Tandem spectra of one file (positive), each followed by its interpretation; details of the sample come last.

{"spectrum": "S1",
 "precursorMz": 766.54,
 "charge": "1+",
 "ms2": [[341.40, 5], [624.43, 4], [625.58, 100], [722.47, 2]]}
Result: Ion formula probably C43H77NO8P+. This scan alone may not settle the call. (p = 0.70). Retention time: 87.2 min. CE 35.

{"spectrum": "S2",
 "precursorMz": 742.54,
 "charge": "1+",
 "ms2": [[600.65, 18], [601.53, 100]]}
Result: Ion formula probably C41H77NO8P+. Another ion of the same compound would help confirm this. (p = 0.58). Retention time: 87.1 min. CE 35.

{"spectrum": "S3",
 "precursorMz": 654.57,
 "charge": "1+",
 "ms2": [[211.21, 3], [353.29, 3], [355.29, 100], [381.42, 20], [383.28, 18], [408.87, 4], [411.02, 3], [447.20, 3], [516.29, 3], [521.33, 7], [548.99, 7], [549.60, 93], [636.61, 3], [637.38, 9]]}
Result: Ion formula probably C39H76NO6+. (p = 0.74). Retention time: 87.2 min. CE 35.

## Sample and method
Listed for the study as a whole: food metagenome, blank sample
Acquired on: LTQ-FT (Thermo Fisher Scientific)
Sample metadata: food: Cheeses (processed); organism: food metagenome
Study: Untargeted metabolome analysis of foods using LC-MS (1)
